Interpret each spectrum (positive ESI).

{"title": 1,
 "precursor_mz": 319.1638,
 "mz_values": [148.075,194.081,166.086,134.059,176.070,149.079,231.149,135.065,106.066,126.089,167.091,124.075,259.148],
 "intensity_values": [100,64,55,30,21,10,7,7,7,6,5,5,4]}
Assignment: Ion C17H23N2O4+, likely [M+H]+ of C17H22N2O4; structure open. Confidence 0.87. Retention 229 s.
Assigned peaks: 106.066: C7H8N+ | 124.075: C7H10NO+ | 134.059: C8H8NO+ | 148.075: C9H10NO+ | 166.086: C9H12NO2+ | 176.070: C10H10NO2+ | 194.081: C10H12NO3+ | 231.149: C14H19N2O+

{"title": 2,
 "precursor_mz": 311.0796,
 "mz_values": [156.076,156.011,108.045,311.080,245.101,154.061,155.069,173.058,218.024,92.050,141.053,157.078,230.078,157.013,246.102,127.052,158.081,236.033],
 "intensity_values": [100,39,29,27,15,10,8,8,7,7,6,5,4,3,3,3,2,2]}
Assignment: Likely Sulfadimethoxine, COc1cc(NS(=O)(=O)c2ccc(N)cc2)nc(OC)n1 (C12H14N4O4S, [M+H]+). Confidence 0.79. Retention 229 s.
Candidates for C12H14N4O4S [M+H]+, with the chance of each: 0.79 Sulfadimethoxine, COc1cc(NS(=O)(=O)c2ccc(N)cc2)nc(OC)n1 | 0.09 sulphamoprine, COc1cc(OC)nc(NS(=O)(=O)c2ccc(N)cc2)n1 | 0.05 Sulfadoxine, COc1ncnc(NS(=O)(=O)c2ccc(N)cc2)c1OC | 0.07 other
Assigned peaks: 92.050: C6H6N+ | 108.045: C6H6NO+ | 154.061: C6H8N3O2+ | 156.011: C6H6NO2S+ | 156.076: C6H10N3O2+ | 218.024: C6H8N3O4S+ | 245.101: C12H13N4O2+ | 311.080: C12H15N4O4S+ precursor

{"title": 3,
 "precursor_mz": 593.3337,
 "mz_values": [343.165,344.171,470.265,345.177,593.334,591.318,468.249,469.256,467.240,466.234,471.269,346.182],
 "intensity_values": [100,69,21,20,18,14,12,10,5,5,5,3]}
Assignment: Ion C33H45N4O6+, likely [M+H]+ of C33H44N4O6; structure open. Confidence 0.88. Retention 249 s.
Candidates for C33H44N4O6 [M+H]+, with the chance of each: 0.12 CCC1=C(C)C(=O)NC1CC1=NC(=Cc2[nH]c(CC3NC(=O)C(CC)C3C)c(C)c2CCC(=O)O)C(CCC(=O)O)=C1C (in silico) | 0.04 CCC=C(C)C(Cc1[nH]c(C=C2N=C(CC3NC(=O)C(C)=C3CC)C(C)=C2CCC(=O)O)c(CCC(=O)O)c1C)NC=O | 0.84 other
Assigned peaks: 343.165: C19H23N2O4+ | 467.240: C28H35O6+ | 469.256: C28H37O6+ | 593.334: C33H45N4O6+ precursor

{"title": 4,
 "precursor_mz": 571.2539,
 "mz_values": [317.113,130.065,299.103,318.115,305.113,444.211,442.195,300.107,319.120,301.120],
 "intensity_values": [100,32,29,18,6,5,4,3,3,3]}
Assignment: Ion C32H35N4O6+, likely [M+H]+ of C32H34N4O6; structure open. Confidence 0.81. Retention 253 s.
Assigned peaks: 130.065: C9H8N+ | 299.103: C16H15N2O4+ | 305.113: C15H17N2O5+ | 317.113: C16H17N2O5+ | 444.211: C23H30N3O6+

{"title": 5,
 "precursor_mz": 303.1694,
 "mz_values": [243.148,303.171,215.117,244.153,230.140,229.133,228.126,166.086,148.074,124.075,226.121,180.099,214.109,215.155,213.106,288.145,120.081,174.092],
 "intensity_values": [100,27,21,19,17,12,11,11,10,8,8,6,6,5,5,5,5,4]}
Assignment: [M+H]+ of C17H22N2O3; a weak lead is CCC1=C(C)C(=O)NC1=Cc1[nH]c(C)c(CCC(=O)O)c1C or something close to it. Confidence 0.52. Retention 285 s.
Candidates for C17H22N2O3 [M+H]+, with the chance of each: 0.20 CCC1=C(C)C(=O)NC1=Cc1[nH]c(C)c(CCC(=O)O)c1C | 0.04 CCC1=C(CC)C(=Cc2[nH]cc(CCC(=O)O)c2C)NC1=O | 0.03 CCC1=C(C)C(=O)NC1=Cc1cc(C)c(CCCC(=O)O)[nH]1 | 0.73 other
Assigned peaks: 120.081: C8H10N+ | 124.075: C7H10NO+ | 166.086: C9H12NO2+ | 174.092: C11H12NO+ | 215.117: C13H15N2O+ | 215.155: C14H19N2+ | 226.121: C15H16NO+ | 229.133: C14H17N2O+ | 243.148: C15H19N2O+ | 303.171: C17H23N2O3+ precursor

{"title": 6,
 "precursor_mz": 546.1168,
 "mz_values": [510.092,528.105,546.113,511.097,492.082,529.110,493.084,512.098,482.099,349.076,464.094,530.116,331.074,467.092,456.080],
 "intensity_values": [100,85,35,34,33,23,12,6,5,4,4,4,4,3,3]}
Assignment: Ion C27H20N3O10+, likely [M+H]+ of C27H19N3O10; structure open. Confidence 0.88. Retention 299 s.
Candidates for C27H19N3O10 [M+H]+, with the chance of each: 0.17 O=C(O)c1cc(N=C2C=C(Nc3ccc(O)c(C(=O)O)c3)C(=Nc3ccc(O)c(C(=O)O)c3)C=C2O)ccc1O | 0.83 other
Assigned peaks: 464.094: C24H18NO9+ | 482.099: C26H16N3O7+ | 492.082: C27H14N3O7+ | 510.092: C27H16N3O8+ | 528.105: C27H18N3O9+ | 546.113: C27H20N3O10+ precursor

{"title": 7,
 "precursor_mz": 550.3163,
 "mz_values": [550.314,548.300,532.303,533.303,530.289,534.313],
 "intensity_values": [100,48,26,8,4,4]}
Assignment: Ion C31H45NNaO6+, likely [M+Na]+ of C31H45NO6; structure open. Retention 350 s.

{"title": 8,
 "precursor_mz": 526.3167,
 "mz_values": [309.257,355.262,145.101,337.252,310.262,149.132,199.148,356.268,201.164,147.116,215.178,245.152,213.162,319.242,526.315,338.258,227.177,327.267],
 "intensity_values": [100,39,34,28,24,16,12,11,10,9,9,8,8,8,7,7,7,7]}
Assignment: Fragments with one fitting formula: 145.101 C11H13+. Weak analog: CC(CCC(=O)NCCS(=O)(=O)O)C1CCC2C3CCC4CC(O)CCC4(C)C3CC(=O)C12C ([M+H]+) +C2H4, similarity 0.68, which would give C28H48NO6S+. Retention 353 s.

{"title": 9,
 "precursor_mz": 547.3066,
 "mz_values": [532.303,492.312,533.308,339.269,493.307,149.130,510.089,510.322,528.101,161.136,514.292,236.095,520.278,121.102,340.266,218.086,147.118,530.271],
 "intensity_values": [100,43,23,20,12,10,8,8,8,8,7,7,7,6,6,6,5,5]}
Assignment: Fragments with one fitting formula: 147.118 C11H15+, 121.102 C9H13+. Retention 372 s.

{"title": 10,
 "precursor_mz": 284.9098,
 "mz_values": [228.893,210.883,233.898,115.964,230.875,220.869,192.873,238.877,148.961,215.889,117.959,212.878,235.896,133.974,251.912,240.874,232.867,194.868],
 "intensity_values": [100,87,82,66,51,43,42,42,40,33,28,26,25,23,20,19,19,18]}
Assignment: Likely inorganic or metal-containing ion. Confidence 0.80. Retention 646 s.

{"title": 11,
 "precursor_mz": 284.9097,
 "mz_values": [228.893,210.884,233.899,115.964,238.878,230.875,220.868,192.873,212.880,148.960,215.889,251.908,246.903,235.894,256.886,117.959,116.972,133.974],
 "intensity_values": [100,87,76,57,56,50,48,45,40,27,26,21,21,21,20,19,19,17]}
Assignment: Likely inorganic or metal-containing ion. Confidence 0.80. Retention 649 s.

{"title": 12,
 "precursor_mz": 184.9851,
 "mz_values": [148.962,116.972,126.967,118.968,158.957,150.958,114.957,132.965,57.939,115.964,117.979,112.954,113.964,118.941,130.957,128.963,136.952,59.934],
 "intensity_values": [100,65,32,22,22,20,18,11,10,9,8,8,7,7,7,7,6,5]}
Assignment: Likely inorganic or metal-containing ion. Confidence 0.80. Retention 735 s.

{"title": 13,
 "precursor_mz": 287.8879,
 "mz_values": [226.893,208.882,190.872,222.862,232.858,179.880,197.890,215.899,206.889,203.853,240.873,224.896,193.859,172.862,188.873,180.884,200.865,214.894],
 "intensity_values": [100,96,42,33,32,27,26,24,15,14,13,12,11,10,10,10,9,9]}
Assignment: Likely inorganic or metal-containing ion. Confidence 0.80. Retention 742 s.

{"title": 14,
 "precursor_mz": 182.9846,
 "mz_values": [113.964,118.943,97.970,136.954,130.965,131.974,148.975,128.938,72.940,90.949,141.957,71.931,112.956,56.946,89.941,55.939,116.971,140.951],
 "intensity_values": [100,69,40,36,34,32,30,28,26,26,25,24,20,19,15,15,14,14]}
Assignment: Likely inorganic or metal-containing ion. Confidence 0.80. Retention 743 s.

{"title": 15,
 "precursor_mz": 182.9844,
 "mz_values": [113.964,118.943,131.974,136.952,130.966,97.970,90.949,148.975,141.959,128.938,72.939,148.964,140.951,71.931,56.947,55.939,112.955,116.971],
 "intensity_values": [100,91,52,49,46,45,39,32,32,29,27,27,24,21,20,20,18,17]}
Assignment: Likely inorganic or metal-containing ion. Confidence 0.80. Retention 747 s.

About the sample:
Organism or sample type: Homo sapiens
MS platform: impact
Study design: Fecal samples from patients with Crohn's disease or ulcerative colitis who underwent surgery (ileocolonic resection or colectomy) were profiled by untargeted LC-MS/MS. The design allows comparison of the two inflammatory bowel disease groups.
Sample: clinical group: ulcerative colitis; treatment: surgery (ileocolonic resection or colectomy); material: feces
Data set: SEED Grants - IBD Fecal
